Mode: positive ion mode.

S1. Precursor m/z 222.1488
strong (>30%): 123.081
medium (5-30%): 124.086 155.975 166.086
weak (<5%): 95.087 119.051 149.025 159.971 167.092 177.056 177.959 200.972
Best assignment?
Mass differences fit C4H8 to 166.086. Ranked ion formulas (unconfirmed): C13H20NO2+ 0.70. Top candidate: [M+H]+ of C13H19NO2. If C13H20NO2+: fragments: 166.086 C9H12NO2+, 123.081 C8H11O+. Retention time: 5.1 min.

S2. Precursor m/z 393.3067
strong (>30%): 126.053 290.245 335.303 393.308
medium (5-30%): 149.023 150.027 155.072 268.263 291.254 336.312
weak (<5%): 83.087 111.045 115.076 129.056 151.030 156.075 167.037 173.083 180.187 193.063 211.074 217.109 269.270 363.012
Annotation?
Likely Myristamidopropyl betaine, CCCCCCCCCCCCCC(=O)NCCC[N+](C)(C)CC(=O)[O-] or a close isomer (C21H42N2O3, [M+Na]+). Likely class: Carboxylic acids and derivatives. Retention time: 5.3 min.
Chance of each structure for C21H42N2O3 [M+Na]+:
0.70 Myristamidopropyl betaine, CCCCCCCCCCCCCC(=O)NCCC[N+](C)(C)CC(=O)[O-]
0.30 something else
Assigned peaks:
m/z 393.308 C21H42N2NaO3+ (precursor)
m/z 335.303 C19H40N2NaO+ loss of C2H2O2
m/z 290.245 C17H33NNaO+
m/z 268.263 C17H34NO+
m/z 126.053 C4H9NNaO2+

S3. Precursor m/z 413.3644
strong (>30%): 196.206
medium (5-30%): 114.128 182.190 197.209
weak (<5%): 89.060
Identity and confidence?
Low-mass fragments fit 114.128 C7H16N+. Ranked ion formulas (unconfirmed): C26H45N4+ 0.13. Retention time: 2.6 min.

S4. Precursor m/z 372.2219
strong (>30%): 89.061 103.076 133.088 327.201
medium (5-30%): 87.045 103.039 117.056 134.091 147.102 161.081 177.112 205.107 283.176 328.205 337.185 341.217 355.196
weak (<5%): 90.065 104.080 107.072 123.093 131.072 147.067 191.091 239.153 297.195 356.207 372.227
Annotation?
Ion C15H34NO9+, likely [M+NH4]+ of C15H30O9; structure open. Retention time: 2.2 min.

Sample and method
Sample origin: Homo sapiens
Mass spectrometer: Q Exactive
Preparation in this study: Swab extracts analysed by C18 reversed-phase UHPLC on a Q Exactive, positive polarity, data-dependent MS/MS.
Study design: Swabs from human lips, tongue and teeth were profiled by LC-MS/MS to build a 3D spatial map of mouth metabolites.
Method: C18 RP-UHPLC, Q Exactive, positive mode
Material: mouth swab
Dataset: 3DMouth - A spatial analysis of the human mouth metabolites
Tags: Human, Swab, Mouth, Teeth
